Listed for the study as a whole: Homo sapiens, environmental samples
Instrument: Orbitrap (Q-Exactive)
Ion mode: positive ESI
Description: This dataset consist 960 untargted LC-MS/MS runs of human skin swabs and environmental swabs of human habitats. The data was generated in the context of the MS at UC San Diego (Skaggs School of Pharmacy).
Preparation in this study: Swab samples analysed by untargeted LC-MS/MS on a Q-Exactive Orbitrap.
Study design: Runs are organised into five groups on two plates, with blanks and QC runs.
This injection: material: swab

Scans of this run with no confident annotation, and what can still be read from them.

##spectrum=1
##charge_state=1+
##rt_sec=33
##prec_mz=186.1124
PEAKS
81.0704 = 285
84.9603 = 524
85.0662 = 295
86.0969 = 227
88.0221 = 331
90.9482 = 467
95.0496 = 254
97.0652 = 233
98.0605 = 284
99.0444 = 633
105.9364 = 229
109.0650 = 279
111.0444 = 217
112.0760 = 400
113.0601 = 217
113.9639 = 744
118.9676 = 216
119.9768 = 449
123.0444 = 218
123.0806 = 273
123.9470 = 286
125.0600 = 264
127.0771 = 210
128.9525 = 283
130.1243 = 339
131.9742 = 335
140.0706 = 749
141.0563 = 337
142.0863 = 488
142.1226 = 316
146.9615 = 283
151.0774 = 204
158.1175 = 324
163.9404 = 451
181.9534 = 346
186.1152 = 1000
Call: Mass differences fit CO to 158.1175, CO2 to 142.1226, C2H6O to 140.0706, C3H9NO2 to 95.0496. Low-mass fragments fit 125.0600 C7H9O2+, 113.0601 C6H9O2+, 112.0760 C6H10NO+, 111.0444 C6H7O2+, 109.0650 C7H9O+, 99.0444 C5H7O2+, 98.0605 C5H8NO+, 97.0652 C6H9O+, 95.0496 C6H7O+, 86.0969 C5H12N+, 81.0704 C6H9+. Often a marker: 86.0969 (leucine or isoleucine immonium); isomers are possible. No formula scored well. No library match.

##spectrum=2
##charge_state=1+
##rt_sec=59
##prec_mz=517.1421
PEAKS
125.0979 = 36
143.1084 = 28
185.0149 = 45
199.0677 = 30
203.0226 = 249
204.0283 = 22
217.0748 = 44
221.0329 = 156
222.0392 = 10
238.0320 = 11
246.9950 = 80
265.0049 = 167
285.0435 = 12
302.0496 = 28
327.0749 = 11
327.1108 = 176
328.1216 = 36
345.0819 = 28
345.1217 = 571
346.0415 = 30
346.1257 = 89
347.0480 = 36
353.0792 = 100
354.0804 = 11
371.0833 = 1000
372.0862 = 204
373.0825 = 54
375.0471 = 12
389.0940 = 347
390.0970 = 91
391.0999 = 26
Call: Mass differences fit C6H10O4 to 371.0833. Formula candidates: C17H30N2O14P+ (score 0.31, explains 92%). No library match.

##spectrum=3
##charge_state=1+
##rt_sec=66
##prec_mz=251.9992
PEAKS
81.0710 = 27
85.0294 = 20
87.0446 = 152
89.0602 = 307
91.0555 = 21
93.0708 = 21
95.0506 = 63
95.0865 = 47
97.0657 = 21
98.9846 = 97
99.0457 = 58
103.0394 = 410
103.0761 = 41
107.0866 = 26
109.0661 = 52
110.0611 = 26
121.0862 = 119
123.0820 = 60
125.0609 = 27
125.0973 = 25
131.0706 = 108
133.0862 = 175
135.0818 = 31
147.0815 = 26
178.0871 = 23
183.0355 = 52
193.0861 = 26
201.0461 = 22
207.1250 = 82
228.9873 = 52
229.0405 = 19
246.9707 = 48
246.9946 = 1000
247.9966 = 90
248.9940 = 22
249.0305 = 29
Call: No formula scored well. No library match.

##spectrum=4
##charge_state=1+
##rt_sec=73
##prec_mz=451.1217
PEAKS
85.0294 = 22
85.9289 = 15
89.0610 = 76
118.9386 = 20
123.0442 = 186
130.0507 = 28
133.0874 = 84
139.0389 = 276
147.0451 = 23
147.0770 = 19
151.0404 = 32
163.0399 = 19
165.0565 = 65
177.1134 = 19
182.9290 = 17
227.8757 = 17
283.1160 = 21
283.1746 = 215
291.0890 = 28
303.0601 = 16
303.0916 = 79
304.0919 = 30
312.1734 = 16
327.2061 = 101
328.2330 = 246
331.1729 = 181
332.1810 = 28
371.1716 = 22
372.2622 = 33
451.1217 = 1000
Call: Low-mass fragments fit 147.0770 C5H11N2O3+, 130.0507 C5H8NO3+, 85.0294 C4H5O2+. No formula scored well. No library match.

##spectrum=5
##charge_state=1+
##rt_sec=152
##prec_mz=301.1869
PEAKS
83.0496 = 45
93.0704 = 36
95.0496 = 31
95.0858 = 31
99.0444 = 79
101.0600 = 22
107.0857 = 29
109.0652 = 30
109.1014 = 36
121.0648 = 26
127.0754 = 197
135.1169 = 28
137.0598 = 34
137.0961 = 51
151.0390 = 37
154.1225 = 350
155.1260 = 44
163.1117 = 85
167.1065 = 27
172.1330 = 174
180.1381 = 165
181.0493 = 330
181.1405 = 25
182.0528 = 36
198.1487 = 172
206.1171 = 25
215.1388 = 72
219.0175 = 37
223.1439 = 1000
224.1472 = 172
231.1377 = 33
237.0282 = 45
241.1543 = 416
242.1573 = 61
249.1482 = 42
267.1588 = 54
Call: Low-mass fragments fit 99.0444 C5H7O2+. Formula candidates: C13H25N4O4+ (score 0.22, explains 78%). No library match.

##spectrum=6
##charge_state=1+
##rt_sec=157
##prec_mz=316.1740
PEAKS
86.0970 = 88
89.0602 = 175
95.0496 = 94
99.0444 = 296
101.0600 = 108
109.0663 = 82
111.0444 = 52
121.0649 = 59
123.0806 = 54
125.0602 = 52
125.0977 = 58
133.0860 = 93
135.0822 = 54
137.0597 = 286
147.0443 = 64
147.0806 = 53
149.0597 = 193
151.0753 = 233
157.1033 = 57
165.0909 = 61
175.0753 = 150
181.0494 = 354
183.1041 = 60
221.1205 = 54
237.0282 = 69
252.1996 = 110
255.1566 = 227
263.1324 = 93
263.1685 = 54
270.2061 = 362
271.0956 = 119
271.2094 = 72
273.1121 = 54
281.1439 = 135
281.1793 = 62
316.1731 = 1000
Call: Low-mass fragments fit 125.0602 C7H9O2+, 111.0444 C6H7O2+, 101.0600 C5H9O2+, 99.0444 C5H7O2+, 95.0496 C6H7O+, 89.0602 C4H9O2+, 86.0970 C5H12N+. Often a marker: 89.0602 (polyethylene glycol unit), 86.0970 (leucine or isoleucine immonium); isomers are possible. No formula scored well. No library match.

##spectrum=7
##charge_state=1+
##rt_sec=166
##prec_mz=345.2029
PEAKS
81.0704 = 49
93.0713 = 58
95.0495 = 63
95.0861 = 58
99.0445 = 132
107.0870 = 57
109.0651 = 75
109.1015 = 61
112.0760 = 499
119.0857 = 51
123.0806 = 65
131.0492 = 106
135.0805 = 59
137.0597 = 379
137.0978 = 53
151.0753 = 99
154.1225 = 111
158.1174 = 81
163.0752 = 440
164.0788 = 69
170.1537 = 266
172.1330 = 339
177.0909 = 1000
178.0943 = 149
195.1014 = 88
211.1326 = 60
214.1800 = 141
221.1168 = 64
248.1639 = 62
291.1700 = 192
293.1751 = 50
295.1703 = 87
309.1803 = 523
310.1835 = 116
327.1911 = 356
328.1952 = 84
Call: Best ion formula, uncertain: C19H30NaO4+. The call may need more than this one scan.

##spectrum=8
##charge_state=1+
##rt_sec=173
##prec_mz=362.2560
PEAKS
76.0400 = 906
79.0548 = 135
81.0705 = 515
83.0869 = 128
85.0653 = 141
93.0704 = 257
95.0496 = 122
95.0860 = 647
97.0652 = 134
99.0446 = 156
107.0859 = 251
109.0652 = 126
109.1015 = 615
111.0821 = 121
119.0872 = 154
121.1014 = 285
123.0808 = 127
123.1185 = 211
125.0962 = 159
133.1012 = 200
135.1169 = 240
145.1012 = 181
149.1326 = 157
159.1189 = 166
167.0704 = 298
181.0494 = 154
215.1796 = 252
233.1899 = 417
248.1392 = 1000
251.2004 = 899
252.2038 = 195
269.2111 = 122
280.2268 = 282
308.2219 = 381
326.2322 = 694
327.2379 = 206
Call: Low-mass fragments fit 149.1326 C11H17+, 145.1012 C11H13+, 135.1169 C10H15+, 133.1012 C10H13+, 121.1014 C9H13+, 109.1015 C8H13+, 109.0652 C7H9O+, 107.0859 C8H11+, 99.0446 C5H7O2+, 97.0652 C6H9O+, 95.0860 C7H11+, 95.0496 C6H7O+, 93.0704 C7H9+, 85.0653 C5H9O+, 81.0705 C6H9+, 79.0548 C6H7+, 76.0400 C2H6NO2+. No formula scored well. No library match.

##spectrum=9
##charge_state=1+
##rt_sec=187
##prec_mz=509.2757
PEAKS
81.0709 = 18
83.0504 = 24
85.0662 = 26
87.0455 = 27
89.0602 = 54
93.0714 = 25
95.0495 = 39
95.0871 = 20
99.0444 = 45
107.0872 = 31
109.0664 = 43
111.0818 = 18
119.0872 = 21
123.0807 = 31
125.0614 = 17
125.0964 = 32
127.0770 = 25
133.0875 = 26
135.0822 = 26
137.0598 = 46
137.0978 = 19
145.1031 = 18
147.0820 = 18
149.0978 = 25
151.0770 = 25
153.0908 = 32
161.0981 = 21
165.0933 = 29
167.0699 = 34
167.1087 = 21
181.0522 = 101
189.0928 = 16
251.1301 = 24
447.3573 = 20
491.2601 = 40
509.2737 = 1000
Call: Low-mass fragments fit 99.0444 C5H7O2+, 95.0495 C6H7O+, 89.0602 C4H9O2+. Often a marker: 89.0602 (polyethylene glycol unit); isomers are possible. No formula scored well. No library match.

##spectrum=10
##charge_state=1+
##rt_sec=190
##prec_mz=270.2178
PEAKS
81.0705 = 38
83.0861 = 16
91.0546 = 11
93.0703 = 18
95.0860 = 42 C7H11+
99.0444 = 12
107.0858 = 19
109.1014 = 29
111.0807 = 14
119.0857 = 14
121.1014 = 15
123.0806 = 12
127.0754 = 17
133.1012 = 19
149.0598 = 12
163.1483 = 13
165.0697 = 19
175.1480 = 13
183.0807 = 20
183.1002 = 10
210.1851 = 1000 C13H24NO+
211.0754 = 23
211.1884 = 180
227.2115 = 232 C13H27N2O+
228.2150 = 41
236.1639 = 18
237.1478 = 25
253.1912 = 23
254.1730 = 14
Call: C14H28N3O2+; most likely C14H27N3O2 as [M+H]+. No structure assigned.

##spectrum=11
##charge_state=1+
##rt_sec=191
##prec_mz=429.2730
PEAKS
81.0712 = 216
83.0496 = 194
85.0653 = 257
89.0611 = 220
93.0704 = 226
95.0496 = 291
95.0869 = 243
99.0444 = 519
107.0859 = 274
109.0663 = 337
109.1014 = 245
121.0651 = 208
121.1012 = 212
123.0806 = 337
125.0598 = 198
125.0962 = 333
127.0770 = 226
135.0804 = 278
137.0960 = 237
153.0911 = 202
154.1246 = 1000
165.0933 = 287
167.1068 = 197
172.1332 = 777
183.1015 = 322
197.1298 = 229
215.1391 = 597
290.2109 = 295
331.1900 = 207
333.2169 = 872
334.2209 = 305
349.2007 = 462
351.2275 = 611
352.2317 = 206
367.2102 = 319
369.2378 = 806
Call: Possibly a dimer of the ion at 215.1391. Mass differences fit C6H6 to 351.2275. Low-mass fragments fit 121.1012 C9H13+, 121.0651 C8H9O+, 109.1014 C8H13+, 107.0859 C8H11+, 99.0444 C5H7O2+, 95.0496 C6H7O+, 93.0704 C7H9+, 85.0653 C5H9O+, 83.0496 C5H7O+. No formula scored well. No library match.

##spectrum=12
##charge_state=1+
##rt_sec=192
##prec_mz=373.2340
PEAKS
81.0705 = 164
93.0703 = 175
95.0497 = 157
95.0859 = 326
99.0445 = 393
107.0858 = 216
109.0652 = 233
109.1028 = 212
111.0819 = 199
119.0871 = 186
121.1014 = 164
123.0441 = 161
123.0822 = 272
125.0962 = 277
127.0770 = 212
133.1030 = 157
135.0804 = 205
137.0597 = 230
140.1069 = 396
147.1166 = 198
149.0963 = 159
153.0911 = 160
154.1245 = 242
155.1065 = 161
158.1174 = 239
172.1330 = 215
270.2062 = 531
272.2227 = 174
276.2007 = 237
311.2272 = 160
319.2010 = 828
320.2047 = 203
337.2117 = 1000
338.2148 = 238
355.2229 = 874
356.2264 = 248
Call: Formula candidates: C18H33N2O6+ (score 0.86, explains 71%). If right, neutral C18H32N2O6, [M+H]+. If C18H33N2O6+: fragments: 355.2229 C18H31N2O5+, 337.2117 C18H29N2O4+, 319.2010 C18H27N2O3+, 272.2227 C15H30NO3+, 270.2062 C15H28NO3+, 172.1330 C9H18NO2+, 158.1174 C8H16NO2+, 155.1065 C9H15O2+, 153.0911 C9H13O2+, 149.0963 C10H13O+, 147.1166 C11H15+, 140.1069 C8H14NO+, 137.0597 C8H9O2+, 123.0441 C7H7O2+, 121.1014 C9H13+, 109.0652 C7H9O+, 107.0858 C8H11+, 99.0445 C5H7O2+, 95.0859 C7H11+, 95.0497 C6H7O+, 93.0703 C7H9+, 81.0705 C6H9+. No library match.

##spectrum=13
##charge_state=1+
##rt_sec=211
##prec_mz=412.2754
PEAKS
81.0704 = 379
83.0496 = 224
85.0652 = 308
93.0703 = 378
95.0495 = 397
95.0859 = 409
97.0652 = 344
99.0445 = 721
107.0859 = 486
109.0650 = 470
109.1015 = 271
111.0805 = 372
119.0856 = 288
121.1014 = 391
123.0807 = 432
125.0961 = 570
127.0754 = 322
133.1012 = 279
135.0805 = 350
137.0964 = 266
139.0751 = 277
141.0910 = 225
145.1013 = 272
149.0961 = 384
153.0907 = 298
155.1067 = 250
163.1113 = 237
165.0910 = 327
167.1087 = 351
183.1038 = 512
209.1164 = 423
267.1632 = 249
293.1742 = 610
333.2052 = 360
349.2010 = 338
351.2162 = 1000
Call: Low-mass fragments fit 145.1013 C11H13+, 137.0964 C9H13O+, 133.1012 C10H13+, 121.1014 C9H13+, 119.0856 C9H11+, 109.1015 C8H13+, 109.0650 C7H9O+, 107.0859 C8H11+, 99.0445 C5H7O2+, 97.0652 C6H9O+, 95.0859 C7H11+, 95.0495 C6H7O+, 93.0703 C7H9+, 85.0652 C5H9O+, 83.0496 C5H7O+, 81.0704 C6H9+. No formula scored well. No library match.

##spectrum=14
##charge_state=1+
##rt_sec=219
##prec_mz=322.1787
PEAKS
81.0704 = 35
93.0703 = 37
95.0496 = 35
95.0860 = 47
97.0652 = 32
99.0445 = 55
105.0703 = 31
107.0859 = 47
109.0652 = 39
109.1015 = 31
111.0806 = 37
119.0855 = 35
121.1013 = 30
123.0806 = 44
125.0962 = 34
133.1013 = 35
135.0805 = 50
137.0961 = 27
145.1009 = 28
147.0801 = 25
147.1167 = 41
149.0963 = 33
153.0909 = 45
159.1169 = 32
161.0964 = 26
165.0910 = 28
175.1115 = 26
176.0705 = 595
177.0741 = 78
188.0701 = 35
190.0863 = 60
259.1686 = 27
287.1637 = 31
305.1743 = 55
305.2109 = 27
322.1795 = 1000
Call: Low-mass fragments fit 159.1169 C12H15+, 147.1167 C11H15+, 133.1013 C10H13+, 121.1013 C9H13+, 119.0855 C9H11+, 111.0806 C7H11O+, 109.1015 C8H13+, 109.0652 C7H9O+, 107.0859 C8H11+, 105.0703 C8H9+, 99.0445 C5H7O2+, 97.0652 C6H9O+, 95.0860 C7H11+, 95.0496 C6H7O+, 93.0703 C7H9+, 81.0704 C6H9+. Formula candidates: C21H24NO2+ (score 0.16, explains 89%). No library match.

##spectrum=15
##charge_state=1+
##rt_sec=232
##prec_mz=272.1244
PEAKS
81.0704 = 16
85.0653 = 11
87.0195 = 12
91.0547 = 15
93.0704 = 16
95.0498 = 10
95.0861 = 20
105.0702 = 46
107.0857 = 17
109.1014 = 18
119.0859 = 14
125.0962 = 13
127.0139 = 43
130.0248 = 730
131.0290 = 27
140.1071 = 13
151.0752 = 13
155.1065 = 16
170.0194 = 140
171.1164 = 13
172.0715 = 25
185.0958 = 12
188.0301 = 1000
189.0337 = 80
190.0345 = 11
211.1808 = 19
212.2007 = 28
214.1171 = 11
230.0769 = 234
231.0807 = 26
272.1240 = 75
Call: Mass differences fit C3H6 to 230.0769. Formula candidates: C11H18N3O5+ (score 0.56, explains 83%). If right, neutral C11H17N3O5, [M+H]+. If C11H18N3O5+: fragments: 230.0769 C8H12N3O5+, 188.0301 C5H6N3O5+, 170.0194 C5H4N3O4+, 130.0248 C3H4N3O3+, 127.0139 C4H3N2O3+, 105.0702 C8H9+. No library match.

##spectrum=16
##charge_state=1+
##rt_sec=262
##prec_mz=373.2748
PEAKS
79.0556 = 99
81.0705 = 178 C6H9+
83.0497 = 126 C5H7O+
83.0861 = 114 C6H11+
93.0704 = 150 C7H9+
95.0860 = 219 C7H11+
99.0445 = 125 C5H7O2+
101.0600 = 163 C5H9O2+
105.0702 = 149 C8H9+
107.0858 = 256 C8H11+
109.1026 = 164
111.0444 = 206 C6H7O2+
119.0857 = 168 C9H11+
121.1027 = 161
123.0820 = 101
125.0963 = 168
129.0551 = 130 C6H9O3+
131.0857 = 102 C10H11+
133.1013 = 140 C10H13+
135.0821 = 91
135.1169 = 115 C10H15+
139.1119 = 109 C9H15O+
145.1013 = 150 C11H13+
147.1170 = 95 C11H15+
149.0965 = 99 C10H13O+
153.0911 = 95 C9H13O2+
155.0703 = 169 C8H11O3+
159.1189 = 128
167.1065 = 157 C10H15O2+
173.0811 = 345
183.1023 = 96 C10H15O3+
199.1508 = 102
245.1560 = 92
355.2627 = 1000 C24H35O2+
356.2673 = 314
373.2762 = 117 C24H37O3+ precursor
Call: Likely cholic acid, CC(CCC(=O)O)C1CCC2C3C(O)CC4CC(O)CCC4(C)C3CC(O)C12C or a close isomer (C24H40O5, [M+H-2H2O]+).
Possible structures (probability): cholic acid, CC(CCC(=O)O)C1CCC2C3C(O)CC4CC(O)CCC4(C)C3CC(O)C12C as [M+H-2H2O]+ 0.17; Apocholic acid, CC(CCC(=O)O)C1CCC2=C3CCC4CC(O)CCC4(C)C3CC(O)C21C as [M+H-H2O]+ 0.05; none of these 0.78
